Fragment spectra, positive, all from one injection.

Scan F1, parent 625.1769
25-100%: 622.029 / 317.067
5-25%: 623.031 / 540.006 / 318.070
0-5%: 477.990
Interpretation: The ion is C28H33O16+. Observed at 240 s.

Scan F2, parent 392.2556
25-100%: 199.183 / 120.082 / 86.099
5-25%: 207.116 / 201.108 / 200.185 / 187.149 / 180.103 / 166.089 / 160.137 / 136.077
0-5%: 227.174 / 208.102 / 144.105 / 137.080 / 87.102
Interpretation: [M+H]+ of C21H33N3O4; a weak lead is Leu-Leu-Phe, CC(C)CC(N)C(=O)NC(CC(C)C)C(=O)NC(Cc1ccccc1)C(=O)O or something close to it. Class: Polypeptides. Observed at 252 s.
Possible structures for C21H33N3O4 [M+H]+ (probability): Leu-Leu-Phe, CC(C)CC(N)C(=O)NC(CC(C)C)C(=O)NC(Cc1ccccc1)C(=O)O, p=21%; Ile-Leu-Phe, CCC(C)C(N)C(=O)NC(CC(C)C)C(=O)NC(Cc1ccccc1)C(=O)O, p=5%; Leu-Ile-Phe, CCC(C)C(NC(=O)C(N)CC(C)C)C(=O)NC(Cc1ccccc1)C(=O)O, p=5%; Ile-Ile-Phe, CCC(C)C(N)C(=O)NC(C(=O)NC(Cc1ccccc1)C(=O)O)C(C)CC, p=4%; something else, p=65%
Peaks: m/z 207.116 C11H15N2O2+; m/z 199.183 C11H23N2O+; m/z 187.149 C14H19+; m/z 180.103 C10H14NO2+; m/z 136.077 C8H10NO+; m/z 120.082 C8H10N+; m/z 86.099 C5H12N+

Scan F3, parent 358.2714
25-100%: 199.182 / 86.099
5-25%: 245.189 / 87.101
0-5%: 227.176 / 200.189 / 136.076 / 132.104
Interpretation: C18H36N3O4+; most likely C18H35N3O4 as [M+H]+. No structure assigned. Observed at 233 s.
Possible structures for C18H35N3O4 [M+H]+ (probability): Leu-leu-leu, CC(C)CC(N)C(=O)NC(CC(C)C)C(=O)NC(CC(C)C)C(=O)O, p=15%; Ile-Ile-Ile, CCC(C)C(N)C(=O)NC(C(=O)NC(C(=O)O)C(C)CC)C(C)CC, p=4%; something else, p=81%
Peaks: m/z 245.189 C12H25N2O3+; m/z 227.176 C12H23N2O2+; m/z 199.182 C11H23N2O+; m/z 136.076 C8H10NO+; m/z 132.104 C6H14NO2+; m/z 86.099 C5H12N+

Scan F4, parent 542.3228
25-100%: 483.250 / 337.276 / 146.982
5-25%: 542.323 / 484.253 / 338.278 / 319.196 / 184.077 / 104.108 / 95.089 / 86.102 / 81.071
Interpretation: C26H50NNaO7P+; most likely C26H50NO7P as [M+Na]+. No structure assigned. Class: Glycerophospholipids. Observed at 404 s.
Peaks: m/z 542.323 precursor; m/z 483.250 C23H41NaO7P+ (C3H9N lost); m/z 184.077 C12H10NO+; m/z 146.982 C2H5NaO4P+; m/z 104.108 C5H14NO+; m/z 81.071 C6H9+

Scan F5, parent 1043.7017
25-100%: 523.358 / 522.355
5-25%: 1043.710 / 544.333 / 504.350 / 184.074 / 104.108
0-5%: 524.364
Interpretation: The ion is C52H105N2O14P2+. Some main peaks are unassigned, so the spectrum may be mixed. Observed at 432 s.

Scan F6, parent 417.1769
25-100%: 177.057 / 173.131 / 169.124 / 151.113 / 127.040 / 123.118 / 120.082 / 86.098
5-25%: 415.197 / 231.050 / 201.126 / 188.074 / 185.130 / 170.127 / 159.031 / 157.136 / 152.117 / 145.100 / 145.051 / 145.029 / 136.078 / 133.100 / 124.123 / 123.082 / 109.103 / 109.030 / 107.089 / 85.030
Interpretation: Small ions: 157.136 C8H17N2O+, 123.118 C9H15+, 109.103 C8H13+, 86.098 C5H12N+, 85.030 C4H5O2+. Commonly read as 86.098 (leucine or isoleucine immonium), though other structures fit. No formula scored well. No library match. Observed at 231 s.

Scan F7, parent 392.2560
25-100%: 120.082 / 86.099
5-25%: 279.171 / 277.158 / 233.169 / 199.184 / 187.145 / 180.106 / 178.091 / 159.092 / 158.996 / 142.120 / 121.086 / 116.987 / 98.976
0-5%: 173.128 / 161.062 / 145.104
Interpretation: C21H34N3O4+; most likely C21H33N3O4 as [M+H]+. No structure assigned. Observed at 257 s.
Possible structures for C21H33N3O4 [M+H]+ (probability): Leu-Phe-Leu, CC(C)CC(N)C(=O)NC(Cc1ccccc1)C(=O)NC(CC(C)C)C(=O)O, p=13%; Leu-Leu-Phe, CC(C)CC(N)C(=O)NC(CC(C)C)C(=O)NC(Cc1ccccc1)C(=O)O, p=11%; Ile-Phe-Leu, CCC(C)C(N)C(=O)NC(Cc1ccccc1)C(=O)NC(CC(C)C)C(=O)O, p=5%; Ile-Phe-Ile, CCC(C)C(N)C(=O)NC(Cc1ccccc1)C(=O)NC(C(=O)O)C(C)CC, p=5%; Leu-Phe-Ile, CCC(C)C(NC(=O)C(Cc1ccccc1)NC(=O)C(N)CC(C)C)C(=O)O, p=4%; something else, p=62%
Peaks: m/z 279.171 C15H23N2O3+; m/z 277.158 C15H21N2O3+; m/z 233.169 C14H21N2O+; m/z 199.184 C11H23N2O+; m/z 187.145 C9H19N2O2+; m/z 161.062 C10H9O2+; m/z 159.092 C10H11N2+; m/z 120.082 C8H10N+; m/z 86.099 C5H12N+

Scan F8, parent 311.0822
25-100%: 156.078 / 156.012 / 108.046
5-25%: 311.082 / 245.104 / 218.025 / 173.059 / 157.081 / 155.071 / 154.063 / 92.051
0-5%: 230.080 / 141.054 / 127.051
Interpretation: Likely Sulfadimethoxine, COc1cc(NS(=O)(=O)c2ccc(N)cc2)nc(OC)n1 (C12H14N4O4S, [M+H]+). Class: Benzene and substituted derivatives. Observed at 263 s.
Possible structures for C12H14N4O4S [M+H]+ (probability): Sulfadimethoxine, COc1cc(NS(=O)(=O)c2ccc(N)cc2)nc(OC)n1, p=79%; sulphamoprine, COc1cc(OC)nc(NS(=O)(=O)c2ccc(N)cc2)n1, p=9%; Sulfadoxine, COc1ncnc(NS(=O)(=O)c2ccc(N)cc2)c1OC, p=5%; something else, p=7%
Peaks: m/z 311.082 precursor; m/z 245.104 C12H13N4O2+ (H2O2S lost); m/z 218.025 C6H8N3O4S+ from *S(=O)(=O)Nc1cc(OC)nc(OC)n1; m/z 156.078 C6H10N3O2+ from *Nc1cc(OC)nc(OC)n1; m/z 156.012 C6H6NO2S+ from *S(=O)(=O)c1ccc(N)cc1; m/z 155.071 C8H11O3+; m/z 154.063 C6H8N3O2+ from *Nc1cc(OC)nc(OC)n1; m/z 127.051 C5H7N2O2+; m/z 108.046 C6H6NO+; m/z 92.051 C6H6N+ from *c1ccc(N)cc1

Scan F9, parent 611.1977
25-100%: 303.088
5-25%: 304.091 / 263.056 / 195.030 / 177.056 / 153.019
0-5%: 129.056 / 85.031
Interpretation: [M+H]+ of C28H34O15; a weak lead is Hesperidin, COc1ccc(C2CC(=O)c3c(O)cc(OC4OC(COC5OC(C)C(O)C(O)C5O)C(O)C(O)C4O)cc3O2)cc1O or something close to it. Class: Flavonoids. Observed at 245 s.
Possible structures for C28H34O15 [M+H]+ (probability): Hesperidin, COc1ccc(C2CC(=O)c3c(O)cc(OC4OC(COC5OC(C)C(O)C(O)C5O)C(O)C(O)C4O)cc3O2)cc1O, p=52%; Neohesperidin, COc1ccc(C2CC(=O)c3c(O)cc(OC4OC(CO)C(O)C(O)C4OC4OC(C)C(O)C(O)C4O)cc3O2)cc1O, p=15%; something else, p=33%
Peaks: m/z 303.088 C16H15O6+; m/z 263.056 C13H11O6+; m/z 195.030 C9H7O5+; m/z 177.056 C10H9O3+; m/z 153.019 C7H5O4+; m/z 129.056 C6H9O3+; m/z 85.031 C4H5O2+

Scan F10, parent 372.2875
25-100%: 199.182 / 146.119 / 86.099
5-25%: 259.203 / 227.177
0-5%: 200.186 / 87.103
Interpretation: C19H38N3O4+; most likely C19H37N3O4 as [M+H]+. No structure assigned. Observed at 278 s.
Peaks: m/z 259.203 C13H27N2O3+; m/z 227.177 C12H23N2O2+; m/z 199.182 C11H23N2O+; m/z 146.119 C7H16NO2+

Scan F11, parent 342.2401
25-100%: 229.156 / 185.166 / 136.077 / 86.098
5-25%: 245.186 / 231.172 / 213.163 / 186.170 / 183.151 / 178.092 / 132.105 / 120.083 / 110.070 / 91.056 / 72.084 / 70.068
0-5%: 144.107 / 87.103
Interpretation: Ion formula probably C17H32N3O4+. A better scan would help confirm this. Observed at 221 s.
Peaks: m/z 245.186 C12H25N2O3+ (C5H7NO lost); m/z 231.172 C11H23N2O3+; m/z 229.156 C11H21N2O3+; m/z 213.163 C11H21N2O2+; m/z 185.166 C10H21N2O+; m/z 183.151 C10H19N2O+; m/z 136.077 C8H10NO+; m/z 120.083 C8H10N+; m/z 91.056 C7H7+; m/z 86.098 C5H12N+

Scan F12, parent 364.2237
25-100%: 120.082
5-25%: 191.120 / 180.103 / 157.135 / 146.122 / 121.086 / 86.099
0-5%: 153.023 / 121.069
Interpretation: C19H30N3O4+; most likely C19H29N3O4 as [M+H]+. No structure assigned. A better scan would help confirm this. Observed at 258 s.
Peaks: m/z 191.120 C11H15N2O+; m/z 180.103 C10H14NO2+; m/z 157.135 C8H17N2O+; m/z 120.082 C8H10N+

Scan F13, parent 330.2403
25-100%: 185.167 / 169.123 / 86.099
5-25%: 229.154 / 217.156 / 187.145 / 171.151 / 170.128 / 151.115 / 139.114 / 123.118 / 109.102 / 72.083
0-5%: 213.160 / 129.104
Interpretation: C16H32N3O4+; most likely C16H31N3O4 as [M+H]+. No structure assigned. A better scan would help confirm this. Observed at 203 s.
Peaks: m/z 217.156 C10H21N2O3+; m/z 213.160 C11H21N2O2+; m/z 187.145 C9H19N2O2+; m/z 185.167 C10H21N2O+; m/z 171.151 C9H19N2O+; m/z 169.123 C10H17O2+; m/z 139.114 C9H15O+; m/z 129.104 C6H13N2O+; m/z 123.118 C9H15+; m/z 109.102 C8H13+; m/z 72.083 C4H10N+

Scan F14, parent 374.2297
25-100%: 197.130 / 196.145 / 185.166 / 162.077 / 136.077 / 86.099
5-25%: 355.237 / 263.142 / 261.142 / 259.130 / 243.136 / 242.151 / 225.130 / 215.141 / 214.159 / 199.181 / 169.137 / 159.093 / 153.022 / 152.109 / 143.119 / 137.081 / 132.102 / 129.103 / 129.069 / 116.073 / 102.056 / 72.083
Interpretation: Ion formula probably C17H32N3O6+. Observed at 208 s.
Possible structures for C17H31N3O6 [M+H]+ (probability): Leu-Glu-Leu, CC(C)CC(N)C(=O)NC(CCC(=O)O)C(=O)NC(CC(C)C)C(=O)O, p=8%; Ile-Glu-Ile, CCC(C)C(N)C(=O)NC(CCC(=O)O)C(=O)NC(C(=O)O)C(C)CC, p=8%; Leu-Glu-Ile, CCC(C)C(NC(=O)C(CCC(=O)O)NC(=O)C(N)CC(C)C)C(=O)O, p=7%; Glu-Ile-Leu, CCC(C)C(NC(=O)C(N)CCC(=O)O)C(=O)NC(CC(C)C)C(=O)O, p=5%; something else, p=72%
Peaks: m/z 263.142 C14H19N2O3+; m/z 259.130 C11H19N2O5+; m/z 243.136 C11H19N2O4+; m/z 242.151 C11H20N3O3+; m/z 225.130 C16H17O+; m/z 215.141 C10H19N2O3+; m/z 214.159 C15H20N+; m/z 199.181 C11H23N2O+; m/z 197.130 C10H17N2O2+; m/z 196.145 C10H18N3O+; m/z 185.166 C10H21N2O+; m/z 169.137 C9H17N2O+; m/z 162.077 C6H12NO4+; m/z 159.093 C10H11N2+; m/z 152.109 C9H14NO+; m/z 143.119 C7H15N2O+; m/z 136.077 C8H10NO+; m/z 132.102 C6H14NO2+; m/z 129.103 C6H13N2O+; m/z 102.056 C4H8NO2+; m/z 86.099 C5H12N+

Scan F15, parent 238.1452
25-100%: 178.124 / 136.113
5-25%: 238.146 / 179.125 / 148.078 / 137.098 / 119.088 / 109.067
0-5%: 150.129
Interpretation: C13H20NO3+; most likely C13H19NO3 as [M+H]+. No structure assigned. Observed at 330 s.
Peaks: m/z 238.146 precursor; m/z 178.124 C11H16NO+ (C2H4O2 lost); m/z 150.129 C10H16N+ (C3H4O3 lost); m/z 148.078 C9H10NO+ (C4H10O2 lost); m/z 137.098 C9H13O+; m/z 136.113 C9H14N+; m/z 119.088 C9H11+; m/z 109.067 C7H9O+

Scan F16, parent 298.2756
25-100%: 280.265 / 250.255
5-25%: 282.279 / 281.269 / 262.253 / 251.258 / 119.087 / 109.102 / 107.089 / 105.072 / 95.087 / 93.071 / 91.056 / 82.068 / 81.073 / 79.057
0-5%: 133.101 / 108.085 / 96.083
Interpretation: C18H36NO2+; most likely C18H35NO2 as [M+H]+. No structure assigned. Observed at 379 s.
Peaks: m/z 280.265 C18H34NO+ (H2O lost); m/z 262.253 C18H32N+ (2 H2O lost); m/z 250.255 C17H32N+ (CH4O2 lost); m/z 133.101 C10H13+; m/z 119.087 C9H11+; m/z 109.102 C8H13+; m/z 96.083 C6H10N+; m/z 95.087 C7H11+; m/z 93.071 C7H9+; m/z 91.056 C7H7+

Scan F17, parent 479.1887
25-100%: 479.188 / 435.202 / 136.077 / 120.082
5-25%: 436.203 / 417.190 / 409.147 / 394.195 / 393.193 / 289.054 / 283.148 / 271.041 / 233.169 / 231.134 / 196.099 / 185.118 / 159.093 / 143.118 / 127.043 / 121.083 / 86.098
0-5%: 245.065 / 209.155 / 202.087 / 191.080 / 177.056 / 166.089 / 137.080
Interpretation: Neutral losses: CO2 to 435.202, C3H2O3 to 393.193. Small ions: 120.082 C8H10N+, 86.098 C5H12N+. Commonly read as 120.082 (phenylalanine immonium), though other structures fit. Ranked ion formulas (unconfirmed): C19H31N2O12+ (score 0.23, explains 87%). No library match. Observed at 254 s.

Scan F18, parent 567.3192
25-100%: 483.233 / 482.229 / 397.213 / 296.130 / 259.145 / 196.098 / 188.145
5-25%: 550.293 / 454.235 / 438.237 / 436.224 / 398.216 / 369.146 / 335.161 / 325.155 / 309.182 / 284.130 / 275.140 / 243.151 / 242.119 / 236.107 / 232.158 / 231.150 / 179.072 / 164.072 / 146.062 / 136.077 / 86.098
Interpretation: Small ions: 86.098 C5H12N+. Commonly read as 86.098 (leucine or isoleucine immonium), though other structures fit. Ranked ion formulas (unconfirmed): C31H43N4O6+ (score 0.33, explains 94%). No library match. Observed at 278 s.

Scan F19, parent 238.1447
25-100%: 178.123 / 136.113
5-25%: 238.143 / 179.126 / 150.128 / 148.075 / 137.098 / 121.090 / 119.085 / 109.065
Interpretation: C13H20NO3+; most likely C13H19NO3 as [M+H]+. No structure assigned. Observed at 327 s.
Peaks: m/z 238.143 precursor; m/z 178.123 C11H16NO+ (C2H4O2 lost); m/z 150.128 C10H16N+ (C3H4O3 lost); m/z 148.075 C9H10NO+ (C4H10O2 lost); m/z 137.098 C9H13O+; m/z 136.113 C9H14N+; m/z 119.085 C9H11+; m/z 109.065 C7H9O+

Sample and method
Source given for the study: food metagenome
Instrument: maXis
This injection: material: flesh of satsuma mandarin, conventionally grown, whole foods la jolla; method: dilution 1x
Project: GFOP - subsets - Qemistree
